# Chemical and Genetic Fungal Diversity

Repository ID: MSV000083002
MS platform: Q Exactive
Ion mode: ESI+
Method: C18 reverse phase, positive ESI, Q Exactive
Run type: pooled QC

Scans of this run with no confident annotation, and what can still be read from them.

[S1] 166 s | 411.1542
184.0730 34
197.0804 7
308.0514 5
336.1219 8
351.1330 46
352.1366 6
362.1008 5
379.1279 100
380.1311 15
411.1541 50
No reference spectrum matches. Ranked ion formulas (unconfirmed): C22H23N2O6+, score 0.58. The first would be C22H22N2O6 as [M+H]+. If C22H23N2O6+: main product ions: 379.1279 C21H19N2O5+, 362.1008 C21H16NO5+, 351.1330 C20H19N2O4+, 336.1219 C20H18NO4+, 197.0804 C10H13O4+. Precursor loses CH4O to 379.1279, C2H4O2 to 351.1330.

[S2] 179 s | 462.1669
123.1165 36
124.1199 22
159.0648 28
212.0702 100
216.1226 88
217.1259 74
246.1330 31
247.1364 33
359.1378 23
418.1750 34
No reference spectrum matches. Formula: undetermined. Fragments with one fitting formula: 159.0648 C7H11O4+, 123.1165 C9H15+.

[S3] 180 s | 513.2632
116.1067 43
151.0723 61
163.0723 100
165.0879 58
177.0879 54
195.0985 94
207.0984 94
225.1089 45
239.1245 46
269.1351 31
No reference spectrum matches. Formula: undetermined. Fragments with one fitting formula: 116.1067 C6H14NO+.

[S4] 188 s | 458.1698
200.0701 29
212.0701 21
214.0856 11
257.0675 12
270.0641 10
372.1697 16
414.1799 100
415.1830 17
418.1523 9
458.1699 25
Tentative composition C26H24N3O5+.
Assigned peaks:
200.0701: C12H10NO2+
212.0701: C13H10NO2+
214.0856: C13H12NO2+
257.0675: C14H11NO4+•
372.1697: C23H22N3O2+ (C3H2O3 lost)
414.1799: C25H24N3O3+ (CO2 lost)
458.1699: C26H24N3O5+ (precursor)

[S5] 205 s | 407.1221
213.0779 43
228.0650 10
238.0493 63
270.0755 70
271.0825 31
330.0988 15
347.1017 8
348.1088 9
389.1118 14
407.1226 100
Tentative composition C22H19N2O6+.
Assigned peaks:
213.0779: C13H11NO2+•
228.0650: C13H10NO3+ (C9H9NO3 lost)
238.0493: C14H8NO3+ (C8H11NO3 lost)
270.0755: C15H12NO4+ (C7H7NO2 lost)
271.0825: C15H13NO4+•
330.0988: C20H14N2O3+•
347.1017: C20H15N2O4+ (C2H4O2 lost)
348.1088: C20H16N2O4+•
389.1118: C22H17N2O5+ (H2O lost)
407.1226: C22H19N2O6+ (precursor)
Ranked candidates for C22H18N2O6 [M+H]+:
COc1cc(C2Nc3ccccc3C(=O)N2c2ccc3c(c2)OCO3)cc(O)c1O: 14%
COC(=O)c1cc(C2Nc3ccccc3C(=O)N2c2ccc3c(c2)OCO3)oc1C: 7%
COC(=O)c1ccc(-n2cc(C(=O)Nc3ccc(C(=O)O)cc3)c(=O)cc2C)cc1: 6%
something else: 73%

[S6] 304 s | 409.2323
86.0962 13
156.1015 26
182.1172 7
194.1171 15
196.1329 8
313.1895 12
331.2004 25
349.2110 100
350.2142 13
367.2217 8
Tentative composition C21H33N2O6+.
Assigned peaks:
86.0962: C5H12N+
156.1015: C8H14NO2+
182.1172: C10H16NO2+
194.1171: C11H16NO2+
196.1329: C11H18NO2+
313.1895: C19H25N2O2+ (C2H8O4 lost)
331.2004: C19H27N2O3+ (C2H6O3 lost)
349.2110: C19H29N2O4+ (C2H4O2 lost)
367.2217: C19H31N2O5+ (C2H2O lost)

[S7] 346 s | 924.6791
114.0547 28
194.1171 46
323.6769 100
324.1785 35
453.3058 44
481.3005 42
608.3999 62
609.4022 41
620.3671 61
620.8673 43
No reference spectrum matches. Formula: undetermined. Fragments with one fitting formula: 114.0547 C5H8NO2+.

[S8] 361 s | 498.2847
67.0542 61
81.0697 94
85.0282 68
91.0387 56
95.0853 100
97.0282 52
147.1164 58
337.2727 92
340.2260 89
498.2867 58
Tentative composition C29H40NO6+.
Assigned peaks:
67.0542: C5H7+
81.0697: C6H9+
85.0282: C4H5O2+
91.0387: C3H7O3+
95.0853: C7H11+
97.0282: C5H5O2+
147.1164: C11H15+
340.2260: C22H30NO2+ (C7H10O4 lost)
498.2867: C29H40NO6+ (precursor)

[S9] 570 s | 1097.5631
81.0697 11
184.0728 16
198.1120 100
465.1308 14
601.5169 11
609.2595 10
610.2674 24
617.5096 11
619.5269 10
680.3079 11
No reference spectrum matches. Formula: undetermined. Fragments with one fitting formula: 81.0697 C6H9+.

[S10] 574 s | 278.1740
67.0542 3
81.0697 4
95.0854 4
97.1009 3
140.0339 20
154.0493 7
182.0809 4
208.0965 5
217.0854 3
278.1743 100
Likely formula C16H23NO3 ([M+H]+, ion C16H24NO3+).
Assigned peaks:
67.0542: C5H7+
81.0697: C6H9+ (C10H15NO3 lost)
95.0854: C7H11+ (C9H13NO3 lost)
97.1009: C7H13+ (C9H11NO3 lost)
140.0339: C6H6NO3+ (C10H18 lost)
154.0493: C7H8NO3+ (C9H16 lost)
182.0809: C9H12NO3+ (C7H12 lost)
208.0965: C11H14NO3+ (C5H10 lost)
278.1743: C16H24NO3+ (precursor)
Ranked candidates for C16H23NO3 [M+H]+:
Cordypyridone B, C=CC1(C)CC(C)CC(C)C1c1c(O)ccn(O)c1=O: 33%
CC1CC(C)C2c3c(ccn(O)c3=O)OC(C)C2(C)C1: 16%
C=CCC1CC(C)CC(C)C1c1c(O)ccn(O)c1=O: 12%
Hypocrellutin A, CC1CC(C)C2c3c(ccn(O)c3=O)OC(C)(C1)C2C: 10%
something else: 29%
